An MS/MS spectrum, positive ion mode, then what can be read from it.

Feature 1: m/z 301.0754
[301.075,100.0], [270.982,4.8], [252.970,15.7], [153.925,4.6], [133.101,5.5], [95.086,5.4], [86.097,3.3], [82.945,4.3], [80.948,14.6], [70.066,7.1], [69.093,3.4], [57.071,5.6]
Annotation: Low-mass fragments fit 133.101 C10H13+, 95.086 C7H11+, 86.097 C5H12N+, 70.066 C4H8N+. No confident formula. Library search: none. Retention 17 s.

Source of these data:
Acquired on: Q Exactive
Preparation in this study: Fecal extracts and synthetic bile acid standards analysed by LC-MS/MS on a Q Exactive; some samples spiked with standards at 0.3 uM.
Run type: standard
Material: phenylalanine-conjugated bile acid standard
Study: ApoE KO additional experiments with bile acids
